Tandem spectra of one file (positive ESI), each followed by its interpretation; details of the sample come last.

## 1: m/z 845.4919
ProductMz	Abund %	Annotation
425.257	4
424.251	21
423.249	100
367.188	10
349.179	8
311.123	10
293.116	9
255.063	4
237.052	19	C8H14O6P+
199.003	3
181.992	4
180.989	64	C4H6O6P+
Best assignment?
Ion formula probably C40H79O14P2+. (p = 0.66). RT = 407 s

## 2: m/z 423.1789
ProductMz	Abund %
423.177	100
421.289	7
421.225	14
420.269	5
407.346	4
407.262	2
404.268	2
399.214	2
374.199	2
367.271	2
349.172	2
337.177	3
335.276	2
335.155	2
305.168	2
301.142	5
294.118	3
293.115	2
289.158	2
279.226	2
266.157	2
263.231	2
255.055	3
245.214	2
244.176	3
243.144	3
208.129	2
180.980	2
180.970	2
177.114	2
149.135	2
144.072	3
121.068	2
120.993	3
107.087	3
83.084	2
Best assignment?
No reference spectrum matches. No confident formula. Mass differences fit C3H2O3 to 337.177. Fragments with one fitting formula: 107.087 C8H11+. RT = 385 s

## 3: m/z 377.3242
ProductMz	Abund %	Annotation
377.326	100	C21H45O5+ precursor
363.300	3
315.293	4	C19H39O3+ (loss of C2H6O2)
271.262	4	C17H35O2+
217.122	2
196.130	6
195.123	71	C8H19O5+
184.089	2
179.136	4
177.103	4
166.082	4
151.103	3
151.081	3
144.040	3
134.092	6
133.084	17
127.148	5	C9H19+
117.088	3
113.129	7
99.120	3
97.104	4
89.062	7
85.099	5
What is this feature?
C21H45O5+; most likely C21H44O5 as [M+H]+. No structure assigned. A better scan would help confirm this. (p = 0.89). RT = 399 s.
Candidates for C21H44O5 [M+H]+, with the chance of each: 2-[2-[2-(2-tridecoxyethoxy)ethoxy]ethoxy]ethanol, CCCCCCCCCCCCCOCCOCCOCCOCCO (0.31); 1-[2-[2-[2-(2-hexoxyethoxy)ethoxy]ethoxy]ethoxy]heptane, CCCCCCCOCCOCCOCCOCCOCCCCCC (0.03); 2-[2-[2-(2-tridecan-5-yloxyethoxy)ethoxy]ethoxy]ethanol, CCCCCCCCC(CCCC)OCCOCCOCCOCCO (0.03); 1-[2-[2-[2-(2-pentoxyethoxy)ethoxy]ethoxy]ethoxy]octane, CCCCCCCCOCCOCCOCCOCCOCCCCC (0.03); 2-[2-[2-(2-tridecan-6-yloxyethoxy)ethoxy]ethoxy]ethanol, CCCCCCCC(CCCCC)OCCOCCOCCOCCO (0.03); none of these (0.57)

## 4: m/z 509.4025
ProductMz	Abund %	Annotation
509.403	100	C27H57O8+ precursor
507.380	6
507.321	5
507.300	4
495.393	3	C26H55O8+ (loss of CH2)
421.353	7	C23H49O6+ (loss of C4H8O2)
421.304	3
333.169	3
328.209	12
328.164	3
327.204	56	C14H31O8+
316.290	3
315.290	9	C19H39O3+
309.184	3
283.179	9
272.257	3
271.269	12
271.237	5
265.150	3
239.152	6
227.241	5
221.139	5
221.112	4
184.218	4
183.208	10
178.122	4
177.113	30
141.166	5
133.086	35
133.029	2	C8H5O2+
128.153	3
127.148	7	C9H19+
117.089	5
113.135	11
97.103	7	C7H13+
89.061	17
Identity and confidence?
C27H57O8+; most likely C27H56O8 as [M+H]+. No structure assigned. (p = 0.86). RT = 398 s.
Candidates for C27H56O8 [M+H]+, with the chance of each: CCCCCCCCCCCCCOCCOCCOCCOCCOCCOCCOCCO (0.27); CC(C)CCCCCCCCCCOCCOCCOCCOCCOCCOCCOCCO (0.11); none of these (0.62)

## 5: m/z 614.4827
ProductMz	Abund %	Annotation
614.482	100	C31H68NO10+ precursor
612.433	1
612.376	2
611.437	1
599.487	1
598.459	6
597.454	22	C31H65O10+ (loss of NH3)
597.337	2
597.297	1
553.440	3
415.251	3	C18H39O10+
371.217	2
353.119	1
327.206	1
326.207	6
325.197	26
311.253	9
311.191	2
271.260	3
269.127	1
233.068	1
228.198	1	C13H26NO2+
227.240	2
221.147	1
221.126	2
208.139	1
183.208	2
177.113	9	C8H17O4+
158.092	1
134.090	2
133.085	9	C6H13O3+
113.131	2
99.112	1
89.048	3
89.024	1	C3H5O3+
87.043	1	C4H7O2+
Annotation?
Ion formula probably C31H68NO10+. A better scan would help confirm this. (p = 0.71). RT = 403 s.
Candidates for C31H64O10 [M+NH4]+, with the chance of each: CCCCCCCCCCCCCOCCOCCOCCOCCOCCOCCOCCOCCOCCO (0.18); CC(C)CCCCCCCCCCOCCOCCOCCOCCOCCOCCOCCOCCOCCO (0.06); none of these (0.76)

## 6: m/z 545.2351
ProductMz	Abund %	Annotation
543.335	4
366.163	4
365.161	18	C19H25O7+
337.104	18	C20H17O5+
335.146	4
308.118	5
307.118	19	C16H19O6+
307.063	3
233.076	7
233.048	3
221.116	10	C13H17O3+
194.088	4
193.082	20
177.114	4
164.077	12
163.074	100	C10H11O2+
150.065	3
149.059	47	C9H9O2+
149.030	4
105.032	14	C7H5O+
Annotation?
C29H37O10+; most likely C29H36O10 as [M+H]+. No structure assigned. This ion alone may not settle the call. (p = 0.72). RT = 381 s

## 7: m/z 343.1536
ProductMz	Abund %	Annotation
341.259	24
164.079	13
163.075	100	C10H11O2+
105.035	16	C7H5O+
What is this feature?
Tentatively Di(propylene glycol) dibenzoate, CC(COCC(C)OC(=O)c1ccccc1)OC(=O)c1ccccc1 (C20H22O5, [M+H]+). Class: Benzene and substituted derivatives. (p = 0.60). RT = 400 s.
Candidates for C20H22O5 [M+H]+, with the chance of each: Di(propylene glycol) dibenzoate, CC(COCC(C)OC(=O)c1ccccc1)OC(=O)c1ccccc1 (0.60); 2-(2-benzoyloxypropoxy)propyl benzoate, CC(COC(=O)c1ccccc1)OCC(C)OC(=O)c1ccccc1 (0.11); 3-(3-benzoyloxypropoxy)propyl benzoate, O=C(OCCCOCCCOC(=O)c1ccccc1)c1ccccc1 (0.10); 2-(1-benzoyloxypropan-2-yloxy)propyl benzoate, CC(COC(=O)c1ccccc1)OC(C)COC(=O)c1ccccc1 (0.09); none of these (0.10)

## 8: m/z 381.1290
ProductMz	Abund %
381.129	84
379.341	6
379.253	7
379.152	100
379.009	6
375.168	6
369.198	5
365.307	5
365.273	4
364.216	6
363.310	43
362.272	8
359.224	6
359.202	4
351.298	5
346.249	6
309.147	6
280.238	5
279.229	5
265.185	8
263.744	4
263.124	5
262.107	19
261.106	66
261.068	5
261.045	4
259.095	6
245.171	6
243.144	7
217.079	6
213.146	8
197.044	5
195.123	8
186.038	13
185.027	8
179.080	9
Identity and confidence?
Ion formula probably C20H22NaO6+. A better scan would help confirm this. Much of the strong signal is not assigned to this ion. RT = 381 s

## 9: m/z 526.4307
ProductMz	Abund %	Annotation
526.426	100	C27H60NO8+ precursor
523.444	2
523.347	3
510.386	15
509.403	51	C27H57O8+ (loss of NH3)
509.314	6
465.386	2
341.161	2
328.217	3
328.191	2
327.201	15	C14H31O8+
317.292	2
315.287	3
287.239	2
283.174	4	C12H27O7+
271.262	5	C17H35O2+
247.154	2
239.152	4
237.128	2
227.233	3
201.136	2
183.209	2
180.986	2
177.116	5
160.120	2
145.086	4	C7H13O3+
133.085	17
133.050	3	C5H9O4+
125.136	2
117.094	3
113.136	2
113.097	2
109.099	2
101.075	3
90.066	3
89.060	4
Annotation?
C27H60NO8+; most likely C27H56O8 as [M+NH4]+. No structure assigned. Class: Organooxygen compounds. A better scan would help confirm this. (p = 0.84). RT = 406 s.
Candidates for C27H56O8 [M+NH4]+, with the chance of each: CCCCCCCCCCCCCOCCOCCOCCOCCOCCOCCOCCO (0.18); CC(C)CCCCCCCCCCOCCOCCOCCOCCOCCOCCOCCO (0.13); none of these (0.69)

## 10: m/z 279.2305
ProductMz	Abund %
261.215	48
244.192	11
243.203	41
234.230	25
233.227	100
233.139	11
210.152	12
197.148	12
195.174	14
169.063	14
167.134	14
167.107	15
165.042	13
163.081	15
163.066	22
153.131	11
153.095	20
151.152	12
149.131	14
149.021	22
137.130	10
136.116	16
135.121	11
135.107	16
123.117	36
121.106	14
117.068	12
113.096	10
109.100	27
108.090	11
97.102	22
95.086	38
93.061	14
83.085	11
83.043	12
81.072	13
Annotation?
Ion formula probably C18H31O2+. RT = 388 s

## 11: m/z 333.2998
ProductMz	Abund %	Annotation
333.302	52	C19H41O4+ precursor
313.264	4
271.256	4
259.102	4
241.288	3
241.031	4
240.269	10
238.984	4
230.150	4
205.027	4
199.999	4
186.054	3
183.192	5
169.075	4
153.101	4
152.102	4
152.069	6
151.095	100	C6H15O4+
151.046	4
150.041	3
149.069	4
149.051	4
149.026	5
134.094	8
133.085	17
127.143	3
127.130	3
125.128	3
113.133	5	C8H17+
107.057	3
100.126	3
91.046	3
89.062	18
86.109	4
Best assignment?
C19H41O4+; most likely C19H40O4 as [M+H]+. No structure assigned. Class: Organooxygen compounds. (p = 0.81). RT = 402 s.
Candidates for C19H40O4 [M+H]+, with the chance of each: 2-[2-(2-tridecoxyethoxy)ethoxy]ethanol, CCCCCCCCCCCCCOCCOCCOCCO (0.45); 2-[2-(2-tridecan-2-yloxyethoxy)ethoxy]ethanol, CCCCCCCCCCCC(C)OCCOCCOCCO (0.04); 2-[2-(2-tridecan-6-yloxyethoxy)ethoxy]ethanol, CCCCCCCC(CCCCC)OCCOCCOCCO (0.04); 2-[2-(2-tridecan-5-yloxyethoxy)ethoxy]ethanol, CCCCCCCCC(CCCC)OCCOCCOCCO (0.03); none of these (0.44)

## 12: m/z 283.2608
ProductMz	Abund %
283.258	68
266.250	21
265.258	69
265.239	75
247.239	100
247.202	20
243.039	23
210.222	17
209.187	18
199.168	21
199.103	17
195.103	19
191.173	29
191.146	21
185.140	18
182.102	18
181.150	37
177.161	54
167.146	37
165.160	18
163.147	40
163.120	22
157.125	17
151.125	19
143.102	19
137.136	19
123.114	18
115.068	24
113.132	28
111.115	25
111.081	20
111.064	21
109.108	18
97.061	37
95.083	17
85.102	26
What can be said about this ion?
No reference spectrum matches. No confident formula. Mass differences fit 2 H2O to 247.239. Fragments with one fitting formula: 113.132 C8H17+, 111.115 C8H15+, 85.102 C6H13+. RT = 390 s

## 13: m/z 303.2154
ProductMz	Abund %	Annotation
303.217	4	C16H31O5+ precursor
201.149	19	C11H21O3+
146.090	6
145.086	100	C7H13O3+
89.024	26	C3H5O3+
What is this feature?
Likely dibutyl 2-butoxybutanedioate, CCCCOC(=O)CC(OCCCC)C(=O)OCCCC (C16H30O5, [M+H]+). (p = 0.72). RT = 402 s.
Candidates for C16H30O5 [M+H]+, with the chance of each: dibutyl 2-butoxybutanedioate, CCCCOC(=O)CC(OCCCC)C(=O)OCCCC (0.72); bis(2-methylpropyl) 2-(2-methylpropoxy)butanedioate, CC(C)COC(=O)CC(OCC(C)C)C(=O)OCC(C)C (0.03); none of these (0.25)

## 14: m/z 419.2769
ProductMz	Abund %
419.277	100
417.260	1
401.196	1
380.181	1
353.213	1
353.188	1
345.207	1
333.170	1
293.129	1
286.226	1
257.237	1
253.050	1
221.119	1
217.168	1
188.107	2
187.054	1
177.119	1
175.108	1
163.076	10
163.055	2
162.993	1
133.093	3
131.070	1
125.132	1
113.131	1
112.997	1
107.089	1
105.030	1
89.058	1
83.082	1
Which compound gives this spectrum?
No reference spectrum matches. No confident formula. Fragments with one fitting formula: 125.132 C9H17+, 113.131 C8H17+, 89.058 C4H9O2+. RT = 388 s

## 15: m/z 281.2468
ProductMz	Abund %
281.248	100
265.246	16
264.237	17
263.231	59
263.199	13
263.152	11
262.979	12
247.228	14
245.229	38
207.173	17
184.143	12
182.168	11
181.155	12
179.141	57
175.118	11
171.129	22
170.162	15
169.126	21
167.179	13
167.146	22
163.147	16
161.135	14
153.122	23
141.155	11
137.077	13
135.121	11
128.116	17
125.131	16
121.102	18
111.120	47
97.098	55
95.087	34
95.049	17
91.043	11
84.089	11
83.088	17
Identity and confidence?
The ion is C18H33O2+. Much of the strong signal is not assigned to this ion. RT = 407 s

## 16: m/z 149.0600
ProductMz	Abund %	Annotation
149.060	100	C9H9O2+ precursor
105.035	16	C7H5O+ (loss of C2H4O)
77.039	6	C6H5+ (loss of C3H4O2)
What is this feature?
The ion is C9H9O2+. A better scan would help confirm this. (p = 0.98). RT = 394 s.
Candidates, with the chance of each: Cinnamic acid, O=C(O)C=Cc1ccccc1 as [M+H]+ (0.21); Vinyl benzoate, C=COC(=O)c1ccccc1 as [M+H]+ (0.07); 2-Hydroxyethyl benzoate, O=C(OCCO)c1ccccc1 as [M+H-H2O]+ (0.05); 2-phenyl-1,3-dioxolan-2-ol, OC1(c2ccccc2)OCCO1 as [M+H-H2O]+ (0.03); none of these (0.64)

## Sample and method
Species: Homo sapiens
Acquired on: maXis
Extract: 80% methanol
Clinical group: deceased
Method: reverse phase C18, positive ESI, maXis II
Treatment: decomposition of donor body outdoors
Material: skin swab
Project: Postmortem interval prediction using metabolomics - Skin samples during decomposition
